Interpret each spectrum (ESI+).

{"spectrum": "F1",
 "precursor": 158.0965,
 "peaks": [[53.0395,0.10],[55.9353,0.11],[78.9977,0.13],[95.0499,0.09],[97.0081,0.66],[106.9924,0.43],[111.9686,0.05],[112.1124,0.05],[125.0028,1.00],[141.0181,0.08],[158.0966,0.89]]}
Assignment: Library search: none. No formula scored well. It comes off at 88 s.

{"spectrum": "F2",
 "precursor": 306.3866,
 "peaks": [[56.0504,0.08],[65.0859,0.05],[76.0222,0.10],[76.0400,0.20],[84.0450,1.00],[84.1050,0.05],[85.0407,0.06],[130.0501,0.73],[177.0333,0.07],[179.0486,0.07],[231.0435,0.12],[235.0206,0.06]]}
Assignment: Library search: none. No formula scored well. It comes off at 82 s.

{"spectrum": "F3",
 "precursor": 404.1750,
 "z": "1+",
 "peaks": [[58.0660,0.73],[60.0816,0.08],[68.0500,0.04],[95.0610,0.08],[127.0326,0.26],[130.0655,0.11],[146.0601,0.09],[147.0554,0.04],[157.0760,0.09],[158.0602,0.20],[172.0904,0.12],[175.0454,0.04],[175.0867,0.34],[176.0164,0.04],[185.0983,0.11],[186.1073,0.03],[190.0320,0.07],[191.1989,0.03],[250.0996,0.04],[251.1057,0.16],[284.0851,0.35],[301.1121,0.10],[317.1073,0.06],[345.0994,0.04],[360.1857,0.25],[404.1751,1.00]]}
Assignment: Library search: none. No formula scored well. Losses from the precursor: CO2 to 360.1857. It comes off at 74 s.

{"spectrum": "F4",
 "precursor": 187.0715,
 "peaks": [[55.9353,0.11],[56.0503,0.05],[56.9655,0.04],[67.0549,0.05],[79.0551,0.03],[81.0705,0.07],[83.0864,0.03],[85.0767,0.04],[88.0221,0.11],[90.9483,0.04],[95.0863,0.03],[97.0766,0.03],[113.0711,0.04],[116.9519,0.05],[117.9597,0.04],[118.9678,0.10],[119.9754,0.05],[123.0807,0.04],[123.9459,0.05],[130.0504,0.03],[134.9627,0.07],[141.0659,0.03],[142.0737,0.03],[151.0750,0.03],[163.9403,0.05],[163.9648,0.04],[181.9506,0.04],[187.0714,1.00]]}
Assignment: Ion formula C7H11N2O4+; adduct and structure open. A better scan would help confirm this. It comes off at 93 s.

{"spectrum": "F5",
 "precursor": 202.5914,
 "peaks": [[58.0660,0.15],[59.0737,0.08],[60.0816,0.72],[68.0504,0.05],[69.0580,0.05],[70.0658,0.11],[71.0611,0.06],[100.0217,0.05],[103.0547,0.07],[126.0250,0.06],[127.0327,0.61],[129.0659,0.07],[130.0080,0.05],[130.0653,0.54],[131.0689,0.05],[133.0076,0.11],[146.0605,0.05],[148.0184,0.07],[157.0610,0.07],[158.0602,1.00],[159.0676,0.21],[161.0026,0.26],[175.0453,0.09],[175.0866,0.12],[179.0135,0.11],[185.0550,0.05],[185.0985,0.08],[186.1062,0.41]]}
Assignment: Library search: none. No formula scored well. It comes off at 74 s.

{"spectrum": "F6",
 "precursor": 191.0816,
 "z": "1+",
 "peaks": [[105.9635,0.13],[116.9665,0.07],[134.0604,0.07,"C8H8NO+ (loss of C2H3NO)"],[139.9824,0.08],[146.0603,0.16,"C9H8NO+ (loss of CH3NO)"],[162.0550,1.00,"C9H8NO2+ (loss of CH3N)"],[167.9773,0.11],[173.0712,0.17,"C10H9N2O+ (loss of H2O)"],[174.0549,0.24],[191.0820,0.19,"C10H11N2O2+ precursor"]]}
Assignment: Tentative composition C10H11N2O2+. Another ion of the same compound would help confirm this. Estimated probability 0.88. It comes off at 148 s.

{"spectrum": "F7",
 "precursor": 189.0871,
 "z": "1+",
 "peaks": [[56.0504,0.56,"C3H6N+"],[58.0660,0.15,"C3H8N+"],[70.0659,0.04,"C4H8N+"],[102.0555,1.00,"C4H8NO2+ (loss of C3H5NO2)"],[189.0873,0.21,"C7H13N2O4+ precursor"]]}
Assignment: Tentatively 2-[3-(carboxymethyl)imidazolidin-1-yl]acetic acid, O=C(O)CN1CCN(CC(=O)O)C1 (C7H12N2O4, [M+H]+). Estimated probability 0.63. It comes off at 98 s.
Candidates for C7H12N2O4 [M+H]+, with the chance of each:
  2-[3-(carboxymethyl)imidazolidin-1-yl]acetic acid, O=C(O)CN1CCN(CC(=O)O)C1: 0.63
  none of these: 0.37

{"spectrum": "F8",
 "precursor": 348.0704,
 "peaks": [[97.0290,0.10,"C5H5O2+"],[136.0619,1.00],[348.0705,0.20,"C10H15N5O7P+ precursor"]]}
Assignment: [M+H]+ of C10H14N5O7P, probably adenosine 5'-monophosphate, Nc1ncnc2c1ncn2C1OC(COP(=O)(O)O)C(O)C1O. Estimated probability 0.77. It comes off at 75 s.
Candidates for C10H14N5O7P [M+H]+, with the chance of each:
  adenosine 5'-monophosphate, Nc1ncnc2c1ncn2C1OC(COP(=O)(O)O)C(O)C1O: 0.77
  2'-Adenylic acid, Nc1ncnc2c1ncn2C1OC(CO)C(O)C1OP(=O)(O)O: 0.04
  3'-AMP, Nc1ncnc2c1ncn2C1OC(CO)C(OP(=O)(O)O)C1O: 0.03
  none of these: 0.16

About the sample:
Source: Mus musculus
Instrument: Q Exactive
Preparation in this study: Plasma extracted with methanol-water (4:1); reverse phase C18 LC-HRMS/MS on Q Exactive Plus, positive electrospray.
Run details: treatment: antibiotics; extract: methanol-water (4:1); method: C18 positive, Q Exactive Plus; material: blood plasma; strain: C57Bl/6j; health: healthy
Dataset: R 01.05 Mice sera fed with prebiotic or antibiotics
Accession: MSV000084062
